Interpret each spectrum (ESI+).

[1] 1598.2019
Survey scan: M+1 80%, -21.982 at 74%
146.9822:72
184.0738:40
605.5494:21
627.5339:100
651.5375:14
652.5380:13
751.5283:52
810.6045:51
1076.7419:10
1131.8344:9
Ion formula probably C88H172N2NaO16P2+. This ion alone may not settle the call. Much of the strong signal is not assigned to this ion. tR 12.7 min. Energy setting: 27.5.

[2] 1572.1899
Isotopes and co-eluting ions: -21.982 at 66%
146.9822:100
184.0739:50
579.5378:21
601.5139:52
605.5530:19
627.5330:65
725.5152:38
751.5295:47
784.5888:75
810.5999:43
Ion formula probably C88H169N2O16P2+. This ion alone may not settle the call. Much of the strong signal is not assigned to this ion. tR 12.7 min. Energy setting: 27.5.

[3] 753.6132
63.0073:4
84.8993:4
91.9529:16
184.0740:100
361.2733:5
Formula candidates: C45H86O6P+, score 0.19. The spectrum may be mixed. tR 12.7 min. Energy setting: 27.5.

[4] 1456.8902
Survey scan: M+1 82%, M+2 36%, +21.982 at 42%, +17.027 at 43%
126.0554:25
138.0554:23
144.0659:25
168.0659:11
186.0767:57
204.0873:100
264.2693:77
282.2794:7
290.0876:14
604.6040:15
Ion C71H130N3O27+, likely [M+H]+ of C71H129N3O27; structure open. Likely class: Sphingolipids. (p = 0.88). tR 12.7 min. Energy setting: 27.5.
Peaks:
  126.0554: C6H8NO2+
  138.0554: C7H8NO2+
  144.0659: C6H10NO3+
  168.0659: C8H10NO3+
  186.0767: C8H12NO4+
  204.0873: C8H14NO5+
  264.2693: C18H34N+
  282.2794: C18H36NO+
  290.0876: C11H16NO8+
Ranked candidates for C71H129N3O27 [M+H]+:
  CCCCCCCCCCCCCC=CC(O)C(COC1OC(CO)C(OC2OC(CO)C(OC3OC(CO)C(O)C(O)C3NC(C)=O)C(OC3(C(=O)O)CC(O)C(NC(=O)CO)C(C(O)C(O)CO)O3)C2O)C(O)C1O)NC(=O)CCCCCCCCCCCCCCCCCCCCC, p=0.46
  something else, p=0.54

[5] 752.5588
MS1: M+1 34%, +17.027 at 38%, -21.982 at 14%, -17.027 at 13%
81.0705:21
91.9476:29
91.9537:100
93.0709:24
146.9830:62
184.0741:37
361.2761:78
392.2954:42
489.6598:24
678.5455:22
Composition C43H79NO7P+; not identified further. Likely class: Glycerophospholipids. (p = 1.00). tR 12.7 min. Energy setting: 27.5.
Peaks:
  81.0705: C6H9+
  93.0709: C7H9+
  184.0741: C5H15NO4P+
  361.2761: C23H37O3+

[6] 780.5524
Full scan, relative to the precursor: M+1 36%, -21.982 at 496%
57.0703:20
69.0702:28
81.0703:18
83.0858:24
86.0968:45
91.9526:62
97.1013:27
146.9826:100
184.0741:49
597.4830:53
Likely the lipid PC 34:2 (C42H80NO8P, [M+Na]+). This ion alone may not settle the call. (p = 0.84). tR 12.7 min. Energy setting: 27.5.
Peaks:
  57.0703: C4H9+
  69.0702: C5H9+
  81.0703: C6H9+
  83.0858: C6H11+
  86.0968: C5H12N+
  97.1013: C7H13+
  146.9826: C2H5NaO4P+

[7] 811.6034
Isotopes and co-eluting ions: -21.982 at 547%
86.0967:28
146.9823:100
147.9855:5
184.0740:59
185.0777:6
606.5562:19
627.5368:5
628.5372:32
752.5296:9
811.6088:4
Composition C44H86NNaO8P+; not identified further. What was isolated is the M+1 isotope of that ion. (p = 0.91). tR 12.7 min. Energy setting: 27.5.

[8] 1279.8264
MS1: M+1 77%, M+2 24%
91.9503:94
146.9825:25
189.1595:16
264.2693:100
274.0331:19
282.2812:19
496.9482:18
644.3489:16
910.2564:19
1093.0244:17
Ion formula probably C65H119N2O22+. A better scan would help confirm this. Much of the strong signal is not assigned to this ion. tR 12.7 min. Energy setting: 27.5.

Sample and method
MS platform: Thermo Q Exactive Orbitrap
Study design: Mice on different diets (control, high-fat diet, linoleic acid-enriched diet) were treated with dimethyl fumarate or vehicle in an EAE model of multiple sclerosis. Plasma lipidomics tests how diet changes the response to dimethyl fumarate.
Run type: pooled QC
This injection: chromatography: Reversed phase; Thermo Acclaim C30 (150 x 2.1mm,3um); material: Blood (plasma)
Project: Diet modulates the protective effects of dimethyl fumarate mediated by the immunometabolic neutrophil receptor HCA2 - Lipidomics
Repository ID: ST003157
